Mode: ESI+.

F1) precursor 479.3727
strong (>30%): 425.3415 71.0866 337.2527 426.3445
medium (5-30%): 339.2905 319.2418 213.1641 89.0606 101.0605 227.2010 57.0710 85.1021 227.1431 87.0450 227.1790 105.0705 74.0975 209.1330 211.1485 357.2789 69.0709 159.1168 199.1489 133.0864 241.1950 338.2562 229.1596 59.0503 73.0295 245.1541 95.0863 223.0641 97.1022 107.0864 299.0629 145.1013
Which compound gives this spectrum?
Ion C29H51O5+, likely [M+H]+ of C29H50O5; structure open. Observed at 16.8 min.
Candidates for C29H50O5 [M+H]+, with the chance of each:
  CCCCCOC(=O)CCC(C)C1CCC2C3C(O)CC4CC(O)CCC4(C)C3CC(O)C12C: 0.12
  CC(C)C(C)OC(=O)CCC(C)C1CCC2C3C(O)CC4CC(O)CCC4(C)C3CC(O)C12C: 0.03
  something else: 0.85
Annotated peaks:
  57.0710: C4H9+
  59.0503: C3H7O+
  69.0709: C5H9+
  71.0866: C5H11+
  73.0295: C3H5O2+
  85.1021: C6H13+
  87.0450: C4H7O2+
  95.0863: C7H11+
  97.1022: C7H13+
  101.0605: C5H9O2+
  105.0705: C8H9+
  107.0864: C8H11+
  145.1013: C11H13+
  159.1168: C12H15+
  199.1489: C15H19+
  209.1330: C16H17+
  211.1485: C16H19+
  213.1641: C16H21+
  227.1431: C16H19O+
  227.1790: C17H23+
  227.2010: C14H27O2+
  229.1596: C16H21O+
  241.1950: C18H25+
  245.1541: C16H21O2+
  339.2905: C21H39O3+
  425.3415: C29H45O2+ (3 H2O lost)

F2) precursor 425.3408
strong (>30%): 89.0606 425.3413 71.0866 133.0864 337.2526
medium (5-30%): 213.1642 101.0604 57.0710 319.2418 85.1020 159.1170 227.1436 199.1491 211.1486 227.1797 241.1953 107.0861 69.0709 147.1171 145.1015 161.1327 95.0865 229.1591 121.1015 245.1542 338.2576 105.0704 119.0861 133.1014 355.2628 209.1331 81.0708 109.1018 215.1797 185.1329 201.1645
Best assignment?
Best ion formula, uncertain: C29H45O2+. May be an in-source fragment. Observed at 16.7 min.
Annotated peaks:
  57.0710: C4H9+
  69.0709: C5H9+
  71.0866: C5H11+
  81.0708: C6H9+
  85.1020: C6H13+
  95.0865: C7H11+
  101.0604: C5H9O2+
  105.0704: C8H9+
  107.0861: C8H11+
  109.1018: C8H13+
  119.0861: C9H11+
  121.1015: C9H13+
  133.1014: C10H13+
  145.1015: C11H13+
  147.1171: C11H15+
  159.1170: C12H15+
  161.1327: C12H17+
  185.1329: C14H17+
  199.1491: C15H19+
  201.1645: C15H21+
  209.1331: C16H17+
  211.1486: C16H19+
  213.1642: C16H21+
  215.1797: C16H23+
  227.1436: C16H19O+
  227.1797: C17H23+
  229.1591: C16H21O+
  241.1953: C18H25+
  245.1542: C16H21O2+
  337.2526: C24H33O+ (C5H12O lost)
  355.2628: C24H35O2+ (C5H10 lost)
  425.3413: C29H45O2+ precursor

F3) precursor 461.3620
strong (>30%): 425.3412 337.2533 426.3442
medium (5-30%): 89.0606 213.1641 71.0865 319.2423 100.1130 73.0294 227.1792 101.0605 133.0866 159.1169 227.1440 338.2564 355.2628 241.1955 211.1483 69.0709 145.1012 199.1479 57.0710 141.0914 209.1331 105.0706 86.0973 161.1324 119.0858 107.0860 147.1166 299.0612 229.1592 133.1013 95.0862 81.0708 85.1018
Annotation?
Likely CC(C)C(C)OC(=O)CCC(C)C1CCC2C3C(O)CC4CC(O)CCC4(C)C3CC(O)C12C or a close isomer (C29H50O5, [M+H-H2O]+). Observed at 16.8 min.
Candidates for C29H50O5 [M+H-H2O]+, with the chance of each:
  CC(C)C(C)OC(=O)CCC(C)C1CCC2C3C(O)CC4CC(O)CCC4(C)C3CC(O)C12C: 0.14
  CCCCCOC(=O)CCC(C)C1CCC2C3C(O)CC4CC(O)CCC4(C)C3CC(O)C12C: 0.09
  something else: 0.77
Annotated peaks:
  57.0710: C4H9+
  69.0709: C5H9+
  71.0865: C5H11+
  73.0294: C3H5O2+
  81.0708: C6H9+
  85.1018: C6H13+
  95.0862: C7H11+
  101.0605: C5H9O2+
  105.0706: C8H9+
  107.0860: C8H11+
  119.0858: C9H11+
  133.1013: C10H13+
  141.0914: C8H13O2+
  145.1012: C11H13+
  147.1166: C11H15+
  159.1169: C12H15+
  161.1324: C12H17+
  199.1479: C15H19+
  209.1331: C16H17+
  211.1483: C16H19+
  213.1641: C16H21+
  227.1440: C16H19O+
  227.1792: C17H23+
  229.1592: C16H21O+
  241.1955: C18H25+
  425.3412: C29H45O2+ (2 H2O lost)

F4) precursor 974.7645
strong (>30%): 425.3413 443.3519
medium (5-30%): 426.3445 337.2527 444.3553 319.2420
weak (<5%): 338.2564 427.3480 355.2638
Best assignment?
[2M+NH4]+ of C29H50O5; a weak lead is CCCCCOC(=O)CCC(C)C1CCC2C3C(O)CC4CC(O)CCC4(C)C3CC(O)C12C or something close to it. This ion alone may not settle the call. Observed at 16.7 min.
Annotated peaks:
  319.2420: C24H31+
  337.2527: C24H33O+
  425.3413: C29H45O2+
  443.3519: C29H47O3+

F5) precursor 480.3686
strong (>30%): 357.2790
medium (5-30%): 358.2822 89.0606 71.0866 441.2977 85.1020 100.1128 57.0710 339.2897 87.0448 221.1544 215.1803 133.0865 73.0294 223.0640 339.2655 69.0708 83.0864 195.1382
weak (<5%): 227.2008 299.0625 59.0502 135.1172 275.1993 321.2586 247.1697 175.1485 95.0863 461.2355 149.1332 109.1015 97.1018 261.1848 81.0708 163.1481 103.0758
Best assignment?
Best ion formula, uncertain: C28H50NO5+. Much of the strong signal is not assigned to this ion. Observed at 16.7 min.

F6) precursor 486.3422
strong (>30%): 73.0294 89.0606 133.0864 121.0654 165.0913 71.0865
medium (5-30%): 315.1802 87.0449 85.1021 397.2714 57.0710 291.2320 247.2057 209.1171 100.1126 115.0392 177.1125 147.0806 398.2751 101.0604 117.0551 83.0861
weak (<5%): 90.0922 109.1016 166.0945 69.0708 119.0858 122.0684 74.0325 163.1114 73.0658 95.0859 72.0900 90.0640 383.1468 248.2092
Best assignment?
Ion C26H48NO7+, likely [M+NH4]+ of C26H44O7; structure open. Observed at 16.7 min.
Annotated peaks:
  57.0710: C4H9+
  71.0865: C5H11+
  73.0294: C3H5O2+
  83.0861: C6H11+
  85.1021: C6H13+
  87.0449: C4H7O2+
  101.0604: C5H9O2+
  115.0392: C5H7O3+
  117.0551: C5H9O3+
  121.0654: C8H9O+
  147.0806: C10H11O+
  165.0913: C10H13O2+
  209.1171: C12H17O3+
  247.2057: C17H27O+
  291.2320: C19H31O2+
  315.1802: C16H27O6+

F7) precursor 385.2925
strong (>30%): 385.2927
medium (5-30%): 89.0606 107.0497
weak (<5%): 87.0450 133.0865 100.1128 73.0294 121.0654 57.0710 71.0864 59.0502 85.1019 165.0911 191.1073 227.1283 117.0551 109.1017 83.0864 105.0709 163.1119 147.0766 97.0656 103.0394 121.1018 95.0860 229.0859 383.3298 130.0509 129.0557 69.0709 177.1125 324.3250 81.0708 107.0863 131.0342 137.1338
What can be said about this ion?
[M+Na]+ of C20H42O5; a weak lead is 3,6,9,12-Tetraoxatetracosan-1-ol, CCCCCCCCCCCCOCCOCCOCCOCCO or something close to it. Likely class: Organooxygen compounds. This ion alone may not settle the call. Observed at 16.7 min.
Annotated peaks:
  57.0710: C4H9+
  59.0502: C3H7O+
  69.0709: C5H9+
  71.0864: C5H11+
  73.0294: C3H5O2+
  81.0708: C6H9+
  83.0864: C6H11+
  85.1019: C6H13+
  87.0450: C4H7O2+
  95.0860: C7H11+
  97.0656: C6H9O+
  103.0394: C4H7O3+
  105.0709: C8H9+
  107.0497: C7H7O+
  107.0863: C8H11+
  109.1017: C8H13+
  117.0551: C5H9O3+
  121.0654: C8H9O+
  121.1018: C9H13+
  129.0557: C6H9O3+
  137.1338: C10H17+
  163.1119: C11H15O+
  385.2927: C20H42NaO5+ precursor

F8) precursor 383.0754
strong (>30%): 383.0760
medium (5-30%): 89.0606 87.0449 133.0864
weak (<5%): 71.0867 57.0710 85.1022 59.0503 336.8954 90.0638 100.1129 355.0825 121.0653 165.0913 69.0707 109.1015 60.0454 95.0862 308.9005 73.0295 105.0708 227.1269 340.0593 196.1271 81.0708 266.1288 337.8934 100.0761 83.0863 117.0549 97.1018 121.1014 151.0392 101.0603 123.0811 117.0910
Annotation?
Best ion formula, uncertain: C20H15O8+. Observed at 16.8 min.

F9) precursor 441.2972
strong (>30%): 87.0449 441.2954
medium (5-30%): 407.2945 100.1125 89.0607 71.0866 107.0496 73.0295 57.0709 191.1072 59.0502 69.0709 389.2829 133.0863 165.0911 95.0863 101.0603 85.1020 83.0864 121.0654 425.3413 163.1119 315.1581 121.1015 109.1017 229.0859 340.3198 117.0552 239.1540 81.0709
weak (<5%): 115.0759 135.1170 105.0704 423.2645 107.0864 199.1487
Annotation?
Small ions: 121.1015 C9H13+, 121.0654 C8H9O+, 117.0552 C5H9O3+, 109.1017 C8H13+, 101.0603 C5H9O2+, 100.1125 C6H14N+, 95.0863 C7H11+, 89.0607 C4H9O2+, 87.0449 C4H7O2+, 85.1020 C6H13+, 83.0864 C6H11+, 81.0709 C6H9+, 73.0295 C3H5O2+, 71.0866 C5H11+, 69.0709 C5H9+, 59.0502 C3H7O+, 57.0709 C4H9+. Possible markers: 89.0607 (polyethylene glycol unit). Ranked ion formulas (unconfirmed): C23H41N2O6+ 0.09. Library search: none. Observed at 16.6 min.

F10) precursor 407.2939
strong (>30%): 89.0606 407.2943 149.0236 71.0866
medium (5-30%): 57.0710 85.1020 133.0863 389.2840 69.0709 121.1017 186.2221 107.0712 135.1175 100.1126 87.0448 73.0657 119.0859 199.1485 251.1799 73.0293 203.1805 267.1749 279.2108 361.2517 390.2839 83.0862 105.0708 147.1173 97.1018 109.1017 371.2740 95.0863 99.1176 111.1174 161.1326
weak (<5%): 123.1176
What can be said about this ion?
Precursor loses H2O to 389.2840. Ranked ion formulas (unconfirmed): C20H43N2O4S+ 0.90. The first would be C20H42N2O4S as [M+H]+. If C20H43N2O4S+: main product ions: 389.2840 C20H41N2O3S+, 371.2740 C20H39N2O2S+, 361.2517 C18H37N2O3S+, 279.2108 C13H31N2O2S+, 267.1749 C11H27N2O3S+, 251.1799 C11H27N2O2S+, 203.1805 C15H23+, 199.1485 C15H19+, 186.2221 C12H28N+, 161.1326 C12H17+, 147.1173 C11H15+, 135.1175 C10H15+, 123.1176 C9H15+, 121.1017 C9H13+, 119.0859 C9H11+, 111.1174 C8H15+, 109.1017 C8H13+, 107.0712 C4H11O3+, 105.0708 C8H9+, 100.1126 C6H14N+, 99.1176 C7H15+, 97.1018 C7H13+, 95.0863 C7H11+, 87.0448 C4H7O2+, 85.1020 C6H13+, 83.0862 C6H11+, 73.0657 C4H9O+, 73.0293 C3H5O2+, 71.0866 C5H11+, 69.0709 C5H9+, 57.0710 C4H9+. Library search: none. Observed at 16.6 min.

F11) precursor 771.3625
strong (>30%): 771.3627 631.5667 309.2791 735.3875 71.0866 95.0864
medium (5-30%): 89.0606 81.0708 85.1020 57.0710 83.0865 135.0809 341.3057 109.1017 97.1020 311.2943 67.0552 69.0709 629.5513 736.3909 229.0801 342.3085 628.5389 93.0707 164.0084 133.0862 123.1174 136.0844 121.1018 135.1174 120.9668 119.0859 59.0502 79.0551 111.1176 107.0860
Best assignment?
Precursor loses HCl to 735.3875. Small ions: 135.1174 C10H15+, 123.1174 C9H15+, 121.1018 C9H13+, 119.0859 C9H11+, 111.1176 C8H15+, 109.1017 C8H13+, 107.0860 C8H11+, 97.1020 C7H13+, 95.0864 C7H11+, 93.0707 C7H9+, 89.0606 C4H9O2+, 85.1020 C6H13+, 83.0865 C6H11+, 81.0708 C6H9+, 79.0551 C6H7+, 71.0866 C5H11+, 69.0709 C5H9+, 67.0552 C5H7+, 59.0502 C3H7O+, 57.0710 C4H9+. Possible markers: 89.0606 (polyethylene glycol unit). No formula scored well. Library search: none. Observed at 16.6 min.

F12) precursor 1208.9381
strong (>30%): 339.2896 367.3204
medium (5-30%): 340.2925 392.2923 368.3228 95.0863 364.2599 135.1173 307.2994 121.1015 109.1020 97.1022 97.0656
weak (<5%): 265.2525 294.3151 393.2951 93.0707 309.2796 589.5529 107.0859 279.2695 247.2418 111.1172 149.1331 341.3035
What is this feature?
Small ions: 135.1173 C10H15+, 121.1015 C9H13+, 109.1020 C8H13+, 97.1022 C7H13+, 97.0656 C6H9O+, 95.0863 C7H11+. No formula scored well. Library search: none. Observed at 16.8 min.

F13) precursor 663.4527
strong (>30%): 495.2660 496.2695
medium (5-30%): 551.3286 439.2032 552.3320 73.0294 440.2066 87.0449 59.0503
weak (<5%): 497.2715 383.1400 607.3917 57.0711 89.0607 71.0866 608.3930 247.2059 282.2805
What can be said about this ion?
[M+H]+ of C42H63O4P, probably Tris(2,4-di-tert-butylphenyl)phosphate, CC(C)(C)c1ccc(OP(=O)(Oc2ccc(C(C)(C)C)cc2C(C)(C)C)Oc2ccc(C(C)(C)C)cc2C(C)(C)C)c(C(C)(C)C)c1. Observed at 16.7 min.
Candidates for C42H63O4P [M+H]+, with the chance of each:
  Tris(2,4-di-tert-butylphenyl)phosphate, CC(C)(C)c1ccc(OP(=O)(Oc2ccc(C(C)(C)C)cc2C(C)(C)C)Oc2ccc(C(C)(C)C)cc2C(C)(C)C)c(C(C)(C)C)c1: 0.82
  something else: 0.18
Annotated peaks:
  59.0503: C3H7O+
  439.2032: C26H32O4P+
  495.2660: C30H40O4P+
  551.3286: C34H48O4P+

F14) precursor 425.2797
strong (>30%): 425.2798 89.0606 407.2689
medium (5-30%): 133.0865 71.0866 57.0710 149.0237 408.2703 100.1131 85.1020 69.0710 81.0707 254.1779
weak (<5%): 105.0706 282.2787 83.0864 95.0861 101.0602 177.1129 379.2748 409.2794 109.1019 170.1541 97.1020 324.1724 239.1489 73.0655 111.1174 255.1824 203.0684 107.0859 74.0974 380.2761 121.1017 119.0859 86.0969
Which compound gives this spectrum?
Small ions: 105.0706 C8H9+, 101.0602 C5H9O2+, 100.1131 C6H14N+, 95.0861 C7H11+, 89.0606 C4H9O2+, 85.1020 C6H13+, 83.0864 C6H11+, 81.0707 C6H9+, 71.0866 C5H11+, 69.0710 C5H9+, 57.0710 C4H9+. Possible markers: 89.0606 (polyethylene glycol unit). No formula scored well. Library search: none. Observed at 16.6 min.

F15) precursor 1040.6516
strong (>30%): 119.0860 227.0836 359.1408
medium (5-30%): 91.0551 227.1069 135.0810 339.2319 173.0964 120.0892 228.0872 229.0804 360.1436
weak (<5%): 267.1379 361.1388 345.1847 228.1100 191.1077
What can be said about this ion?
Small ions: 119.0860 C9H11+, 91.0551 C7H7+. Possible markers: 91.0551 (benzyl or tropylium). No formula scored well. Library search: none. Observed at 16.8 min.

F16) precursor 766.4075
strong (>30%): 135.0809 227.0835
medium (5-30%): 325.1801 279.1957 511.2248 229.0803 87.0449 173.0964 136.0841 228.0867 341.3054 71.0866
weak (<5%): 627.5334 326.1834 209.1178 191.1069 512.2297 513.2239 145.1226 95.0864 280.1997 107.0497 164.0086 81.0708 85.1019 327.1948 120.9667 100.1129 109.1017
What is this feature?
Small ions: 87.0449 C4H7O2+, 71.0866 C5H11+. No formula scored well. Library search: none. Observed at 16.6 min.

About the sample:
Organism: Fusarium fujikuroi
Mass spectrometer: Q Exactive
Treatment: unconditioned medium control
Medium: low-nitrogen ICI medium (6 mM NH4NO3)
Material: culture extract
Study: Fusarium
